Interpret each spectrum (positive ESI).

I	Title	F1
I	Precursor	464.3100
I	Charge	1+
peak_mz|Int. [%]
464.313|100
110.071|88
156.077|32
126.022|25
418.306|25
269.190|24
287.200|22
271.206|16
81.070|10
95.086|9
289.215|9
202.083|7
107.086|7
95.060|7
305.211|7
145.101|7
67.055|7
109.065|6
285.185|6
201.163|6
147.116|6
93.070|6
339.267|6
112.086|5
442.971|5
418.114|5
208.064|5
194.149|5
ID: Best ion formula, uncertain: C25H42N3O5+. This scan alone may not settle the call. tR 265 s.
Peak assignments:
- 67.055 C5H7+
- 81.070 C6H9+
- 93.070 C7H9+
- 95.060 C5H7N2+
- 95.086 C7H11+
- 107.086 C8H11+
- 109.065 C7H9O+
- 110.071 C5H8N3+
- 112.086 C5H10N3+
- 145.101 C11H13+
- 156.077 C6H10N3O2+
- 194.149 C7H20N3O3+
- 201.163 C15H21+
- 269.190 C19H25O+
- 271.206 C19H27O+
- 285.185 C19H25O2+
- 287.200 C19H27O2+
- 289.215 C19H29O2+
- 305.211 C19H29O3+
- 339.267 C24H35O+
- 418.306 C24H40N3O3+ loss of CH2O2
- 464.313 precursor

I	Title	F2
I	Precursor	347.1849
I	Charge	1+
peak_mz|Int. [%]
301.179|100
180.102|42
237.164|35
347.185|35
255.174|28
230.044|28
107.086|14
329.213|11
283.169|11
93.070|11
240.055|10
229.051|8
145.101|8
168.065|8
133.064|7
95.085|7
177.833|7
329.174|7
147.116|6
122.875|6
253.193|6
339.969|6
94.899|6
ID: Likely formula C20H26O5 ([M+H]+, ion C20H27O5+). tR 265 s.
Peak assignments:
- 93.070 C7H9+
- 95.085 C7H11+
- 107.086 C8H11+
- 133.064 C9H9O+
- 145.101 C11H13+
- 237.164 C18H21+
- 255.174 C18H23O+ loss of C2H4O4
- 283.169 C19H23O2+ loss of CH2O2 + H2O
- 301.179 C19H25O3+ loss of CH2O2
- 329.174 C20H25O4+ loss of H2O
- 347.185 precursor

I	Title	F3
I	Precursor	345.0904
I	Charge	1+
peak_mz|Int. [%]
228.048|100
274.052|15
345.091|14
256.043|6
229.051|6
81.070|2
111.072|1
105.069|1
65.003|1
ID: Likely formula C17H16N2O4S ([M+H]+, ion C17H17N2O4S+). This scan alone may not settle the call. tR 266 s.
Peak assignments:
- 228.048 C13H10NOS+
- 256.043 C14H10NO2S+ loss of C3H7NO2
- 274.052 C14H12NO3S+ loss of C3H5NO
- 345.091 precursor

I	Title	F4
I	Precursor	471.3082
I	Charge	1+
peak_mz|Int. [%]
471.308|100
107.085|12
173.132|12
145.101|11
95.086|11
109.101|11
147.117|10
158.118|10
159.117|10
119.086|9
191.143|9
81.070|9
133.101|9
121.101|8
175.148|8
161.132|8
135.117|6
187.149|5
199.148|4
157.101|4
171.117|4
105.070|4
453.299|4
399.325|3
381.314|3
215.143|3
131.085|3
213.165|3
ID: Precursor loses H2O to 453.299. Low-mass fragments fit 173.132 C13H17+, 171.117 C13H15+, 161.132 C12H17+, 159.117 C12H15+, 158.118 C8H16NO2+, 157.101 C12H13+, 147.117 C11H15+, 145.101 C11H13+, 135.117 C10H15+, 133.101 C10H13+, 131.085 C10H11+, 121.101 C9H13+, 119.086 C9H11+, 109.101 C8H13+, 107.085 C8H11+, 105.070 C8H9+, 95.086 C7H11+, 81.070 C6H9+. tR 266 s.

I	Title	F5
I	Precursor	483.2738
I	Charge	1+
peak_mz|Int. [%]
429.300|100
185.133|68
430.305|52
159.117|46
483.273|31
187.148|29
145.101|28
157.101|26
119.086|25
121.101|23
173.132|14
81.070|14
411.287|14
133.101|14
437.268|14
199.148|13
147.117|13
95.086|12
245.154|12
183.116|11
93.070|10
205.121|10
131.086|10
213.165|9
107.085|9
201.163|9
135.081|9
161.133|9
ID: Ion formula C29H39O6+; adduct and structure open. tR 268 s.
Peak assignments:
- 81.070 C6H9+
- 93.070 C7H9+
- 95.086 C7H11+
- 107.085 C8H11+
- 119.086 C9H11+
- 121.101 C9H13+
- 131.086 C10H11+
- 133.101 C10H13+
- 135.081 C9H11O+
- 145.101 C11H13+
- 147.117 C11H15+
- 157.101 C12H13+
- 159.117 C12H15+
- 161.133 C12H17+
- 173.132 C13H17+
- 183.116 C14H15+
- 185.133 C14H17+
- 187.148 C14H19+
- 199.148 C15H19+
- 201.163 C15H21+
- 205.121 C13H17O2+
- 245.154 C16H21O2+
- 437.268 C28H37O4+ loss of CH2O2
- 483.273 precursor

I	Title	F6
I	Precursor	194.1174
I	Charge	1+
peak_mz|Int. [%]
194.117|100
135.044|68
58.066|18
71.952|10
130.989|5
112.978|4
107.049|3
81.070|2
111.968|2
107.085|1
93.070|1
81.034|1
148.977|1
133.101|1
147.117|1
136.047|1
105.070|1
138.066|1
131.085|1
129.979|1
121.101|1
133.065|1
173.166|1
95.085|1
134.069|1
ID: Likely formula C11H16NO2 ([M]+, ion C11H16NO2+). tR 269 s.
Peak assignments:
- 58.066 C3H8N+
- 107.049 C7H7O+ loss of C4H9NO
- 135.044 C8H7O2+ loss of C3H9N
- 194.117 precursor
Ranked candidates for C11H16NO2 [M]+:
- (4-carboxyphenyl)methyl-trimethylazanium, C[N+](C)(C)Cc1ccc(C(=O)O)cc1: 48%
- (3-carboxyphenyl)methyl-trimethylazanium, C[N+](C)(C)Cc1cccc(C(=O)O)c1: 3%
- none of these: 49%

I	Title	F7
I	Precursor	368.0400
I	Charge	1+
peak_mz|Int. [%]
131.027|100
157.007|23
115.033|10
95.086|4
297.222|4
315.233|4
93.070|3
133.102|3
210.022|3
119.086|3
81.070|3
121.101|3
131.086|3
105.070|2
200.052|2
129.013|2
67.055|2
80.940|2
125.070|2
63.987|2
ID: Unassigned. tR 270 s.

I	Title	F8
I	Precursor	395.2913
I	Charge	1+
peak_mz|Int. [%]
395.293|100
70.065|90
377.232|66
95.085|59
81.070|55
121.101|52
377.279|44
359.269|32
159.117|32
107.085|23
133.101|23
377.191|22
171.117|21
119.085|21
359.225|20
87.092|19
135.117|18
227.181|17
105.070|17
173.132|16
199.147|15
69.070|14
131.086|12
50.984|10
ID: Precursor loses 2 H2O to 359.269. Low-mass fragments fit 173.132 C13H17+, 171.117 C13H15+, 159.117 C12H15+, 135.117 C10H15+, 133.101 C10H13+, 121.101 C9H13+, 119.085 C9H11+, 107.085 C8H11+, 105.070 C8H9+, 95.085 C7H11+, 87.092 C4H11N2+, 81.070 C6H9+, 70.065 C4H8N+, 69.070 C5H9+. Often a marker: 70.065 (proline immonium); isomers are possible. tR 271 s.

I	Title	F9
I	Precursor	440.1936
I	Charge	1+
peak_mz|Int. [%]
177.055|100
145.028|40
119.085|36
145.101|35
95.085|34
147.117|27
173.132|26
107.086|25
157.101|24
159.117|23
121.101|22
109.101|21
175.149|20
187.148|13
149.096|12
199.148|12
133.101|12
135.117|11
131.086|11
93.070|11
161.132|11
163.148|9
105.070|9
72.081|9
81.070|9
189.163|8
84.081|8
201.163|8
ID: Low-mass fragments fit 173.132 C13H17+, 163.148 C12H19+, 161.132 C12H17+, 159.117 C12H15+, 157.101 C12H13+, 149.096 C10H13O+, 147.117 C11H15+, 145.101 C11H13+, 135.117 C10H15+, 133.101 C10H13+, 131.086 C10H11+, 121.101 C9H13+, 119.085 C9H11+, 109.101 C8H13+, 107.086 C8H11+, 105.070 C8H9+, 95.085 C7H11+, 93.070 C7H9+, 84.081 C5H10N+, 81.070 C6H9+, 72.081 C4H10N+. Ranked ion formulas (unconfirmed): C18H34NO9S+ 0.27. tR 271 s.

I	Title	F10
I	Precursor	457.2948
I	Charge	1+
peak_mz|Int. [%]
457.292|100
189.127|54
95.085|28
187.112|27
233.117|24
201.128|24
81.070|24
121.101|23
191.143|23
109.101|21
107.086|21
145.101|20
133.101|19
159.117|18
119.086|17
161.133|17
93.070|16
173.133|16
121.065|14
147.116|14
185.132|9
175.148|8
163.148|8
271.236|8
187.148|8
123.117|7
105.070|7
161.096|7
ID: Low-mass fragments fit 163.148 C12H19+, 161.133 C12H17+, 159.117 C12H15+, 147.116 C11H15+, 145.101 C11H13+, 133.101 C10H13+, 123.117 C9H15+, 121.101 C9H13+, 121.065 C8H9O+, 119.086 C9H11+, 109.101 C8H13+, 107.086 C8H11+, 105.070 C8H9+, 95.085 C7H11+, 93.070 C7H9+, 81.070 C6H9+. tR 273 s.

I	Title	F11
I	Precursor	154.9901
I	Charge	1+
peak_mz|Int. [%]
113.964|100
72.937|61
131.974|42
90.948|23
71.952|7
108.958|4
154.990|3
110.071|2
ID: Likely inorganic or metal-containing ion. tR 273 s.

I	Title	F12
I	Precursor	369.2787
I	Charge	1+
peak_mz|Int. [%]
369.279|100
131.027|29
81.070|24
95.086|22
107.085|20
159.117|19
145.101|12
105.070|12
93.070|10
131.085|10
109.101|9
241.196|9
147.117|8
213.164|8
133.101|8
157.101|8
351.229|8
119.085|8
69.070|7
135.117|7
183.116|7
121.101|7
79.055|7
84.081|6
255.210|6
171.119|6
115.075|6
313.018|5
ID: Low-mass fragments fit 159.117 C12H15+, 157.101 C12H13+, 147.117 C11H15+, 145.101 C11H13+, 135.117 C10H15+, 133.101 C10H13+, 131.085 C10H11+, 121.101 C9H13+, 119.085 C9H11+, 109.101 C8H13+, 107.085 C8H11+, 105.070 C8H9+, 95.086 C7H11+, 93.070 C7H9+, 84.081 C5H10N+, 81.070 C6H9+, 79.055 C6H7+, 69.070 C5H9+. Often a marker: 84.081 (lysine or pipecolate immonium); isomers are possible. tR 274 s.

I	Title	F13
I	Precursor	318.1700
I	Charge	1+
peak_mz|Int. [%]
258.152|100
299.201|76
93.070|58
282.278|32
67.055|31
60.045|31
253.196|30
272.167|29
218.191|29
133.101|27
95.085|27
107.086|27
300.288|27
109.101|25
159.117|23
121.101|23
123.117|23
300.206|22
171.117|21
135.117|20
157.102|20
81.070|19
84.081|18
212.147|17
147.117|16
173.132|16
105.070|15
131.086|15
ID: Best ion formula, uncertain: C18H24NO4+. tR 275 s.
Peak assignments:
- 60.045 C2H6NO+
- 67.055 C5H7+
- 81.070 C6H9+
- 84.081 C5H10N+
- 93.070 C7H9+
- 95.085 C7H11+
- 105.070 C8H9+
- 107.086 C8H11+
- 109.101 C8H13+
- 121.101 C9H13+
- 123.117 C9H15+
- 131.086 C10H11+
- 133.101 C10H13+
- 135.117 C10H15+
- 147.117 C11H15+
- 157.102 C12H13+
- 159.117 C12H15+
- 171.117 C13H15+
- 173.132 C13H17+

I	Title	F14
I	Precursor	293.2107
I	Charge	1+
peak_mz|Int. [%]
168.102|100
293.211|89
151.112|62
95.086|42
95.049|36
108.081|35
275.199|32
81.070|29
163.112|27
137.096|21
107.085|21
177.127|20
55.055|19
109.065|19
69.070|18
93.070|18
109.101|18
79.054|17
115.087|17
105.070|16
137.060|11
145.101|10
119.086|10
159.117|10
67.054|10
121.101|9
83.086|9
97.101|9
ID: Ion formula C18H29O3+; adduct and structure open. Class: Fatty Acyls. tR 275 s.
Peak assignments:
- 55.055 C4H7+
- 67.054 C5H7+
- 69.070 C5H9+
- 79.054 C6H7+
- 81.070 C6H9+
- 83.086 C6H11+
- 93.070 C7H9+
- 95.049 C6H7O+
- 95.086 C7H11+
- 97.101 C7H13+
- 105.070 C8H9+
- 107.085 C8H11+
- 109.065 C7H9O+
- 109.101 C8H13+
- 119.086 C9H11+
- 121.101 C9H13+
- 137.060 C8H9O2+
- 137.096 C9H13O+
- 145.101 C11H13+
- 151.112 C10H15O+
- 159.117 C12H15+
- 163.112 C11H15O+
- 177.127 C12H17O+
- 275.199 C18H27O2+ loss of H2O
- 293.211 precursor

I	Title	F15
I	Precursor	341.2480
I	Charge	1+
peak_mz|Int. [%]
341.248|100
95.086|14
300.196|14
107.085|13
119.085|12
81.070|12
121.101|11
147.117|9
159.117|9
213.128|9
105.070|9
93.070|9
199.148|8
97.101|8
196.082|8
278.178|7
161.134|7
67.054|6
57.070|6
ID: Ion formula C23H33O2+; adduct and structure open. This scan alone may not settle the call. tR 276 s.
Peak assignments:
- 57.070 C4H9+
- 67.054 C5H7+
- 81.070 C6H9+
- 93.070 C7H9+
- 95.086 C7H11+
- 97.101 C7H13+
- 105.070 C8H9+
- 107.085 C8H11+
- 119.085 C9H11+
- 121.101 C9H13+
- 147.117 C11H15+
- 159.117 C12H15+
- 199.148 C15H19+
- 213.128 C15H17O+
- 341.248 precursor
Ranked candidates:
- Nor-3k, 7a-COOH, CC(CC(=O)O)C1CCC2C3C(O)CC4CC(=O)CCC4(C)C3CCC12C as [M+H-2H2O]+: 29%
- CC(=O)OC1CCC2(C)C(CCC3C2CCC2(C)C(OC(C)=O)CCC32)C1 as [M+H-2H2O]+: 8%
- CC(=O)OC1CCC2(C)C(CCC3C4=CCC(C(C)=O)C4(C)CCC32)C1 as [M+H-H2O]+: 7%
- CC(=O)OC1CCC2C3CCC4CC(CC(=O)O)CCC4(C)C3CCC12C as [M+H-2H2O]+: 3%
- none of these: 53%

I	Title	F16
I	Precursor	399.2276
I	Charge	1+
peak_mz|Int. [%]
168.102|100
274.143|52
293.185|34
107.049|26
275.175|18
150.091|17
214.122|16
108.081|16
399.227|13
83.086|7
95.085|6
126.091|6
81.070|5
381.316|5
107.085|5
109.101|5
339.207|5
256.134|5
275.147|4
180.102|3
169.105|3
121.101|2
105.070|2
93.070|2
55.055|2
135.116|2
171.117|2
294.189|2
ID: Likely formula C23H30N2O4 ([M+H]+, ion C23H31N2O4+). tR 276 s.
Peak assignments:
- 81.070 C6H9+
- 83.086 C6H11+
- 95.085 C7H11+
- 107.049 C7H7O+
- 107.085 C8H11+
- 108.081 C7H10N+
- 109.101 C8H13+
- 126.091 C7H12NO+
- 150.091 C9H12NO+
- 168.102 C9H14NO2+
- 214.122 C14H16NO+
- 274.143 C16H20NO3+
- 275.175 C16H23N2O2+
- 293.185 C16H25N2O3+
- 339.207 C21H27N2O2+ loss of C2H4O2
- 399.227 precursor

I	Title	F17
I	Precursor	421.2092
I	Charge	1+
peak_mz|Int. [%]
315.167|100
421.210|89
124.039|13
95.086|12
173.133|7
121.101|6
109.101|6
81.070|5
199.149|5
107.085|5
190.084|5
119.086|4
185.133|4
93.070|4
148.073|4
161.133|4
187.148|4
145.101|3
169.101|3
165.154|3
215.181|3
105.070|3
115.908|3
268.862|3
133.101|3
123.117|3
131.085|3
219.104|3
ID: Best ion formula, uncertain: C23H30N2NaO4+. tR 276 s.
Peak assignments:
- 81.070 C6H9+
- 93.070 C7H9+
- 95.086 C7H11+
- 107.085 C8H11+
- 109.101 C8H13+
- 119.086 C9H11+
- 121.101 C9H13+
- 124.039 C6H6NO2+
- 148.073 C7H11NNaO+
- 173.133 C13H17+
- 185.133 C14H17+
- 190.084 C9H13NNaO2+
- 199.149 C15H19+
- 315.167 C16H24N2NaO3+
- 421.210 precursor

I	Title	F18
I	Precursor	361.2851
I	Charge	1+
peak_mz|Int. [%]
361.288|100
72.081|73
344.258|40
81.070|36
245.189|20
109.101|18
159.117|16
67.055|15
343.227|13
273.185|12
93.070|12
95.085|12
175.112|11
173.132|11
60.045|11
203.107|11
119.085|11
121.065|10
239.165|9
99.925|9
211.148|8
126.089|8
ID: Precursor loses NH3 to 344.258. Ranked ion formulas (unconfirmed): C22H37N2O2+ 0.90. The first would be C22H36N2O2 as [M+H]+. Assuming C22H37N2O2+: fragments: 344.258 C22H34NO2+, 273.185 C18H25O2+, 245.189 C17H25O+, 203.107 C13H15O2+, 175.112 C12H15O+, 173.132 C13H17+, 159.117 C12H15+, 121.065 C8H9O+, 119.085 C9H11+, 109.101 C8H13+, 95.085 C7H11+, 93.070 C7H9+, 81.070 C6H9+, 72.081 C4H10N+, 67.055 C5H7+, 60.045 C2H6NO+. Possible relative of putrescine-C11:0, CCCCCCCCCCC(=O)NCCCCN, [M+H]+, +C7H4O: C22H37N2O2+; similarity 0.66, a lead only. tR 276 s.

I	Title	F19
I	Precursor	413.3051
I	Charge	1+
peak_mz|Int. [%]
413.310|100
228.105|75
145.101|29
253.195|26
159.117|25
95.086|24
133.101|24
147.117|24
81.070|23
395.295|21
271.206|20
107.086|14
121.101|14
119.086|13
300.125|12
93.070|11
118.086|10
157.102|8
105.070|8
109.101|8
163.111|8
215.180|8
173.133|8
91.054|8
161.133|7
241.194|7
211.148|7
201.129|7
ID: Precursor loses H2O to 395.295. Low-mass fragments fit 173.133 C13H17+, 161.133 C12H17+, 159.117 C12H15+, 157.102 C12H13+, 147.117 C11H15+, 145.101 C11H13+, 133.101 C10H13+, 121.101 C9H13+, 119.086 C9H11+, 118.086 C5H12NO2+, 109.101 C8H13+, 107.086 C8H11+, 105.070 C8H9+, 95.086 C7H11+, 93.070 C7H9+, 91.054 C7H7+, 81.070 C6H9+. tR 276 s.

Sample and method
Organism: Mus musculus
Instrument: Q Exactive
Sample metadata: treatment: BBS (control); method: C18 reverse phase, positive mode, Q Exactive; time: surgery; strain: C57BL/6N; material: stool; extract: methanol-water (1:1); latitude and longitude as deposited: 42.06 N, 87.67 W; sleep: ad libitum
Data set: ONR Primary - Stool
Repository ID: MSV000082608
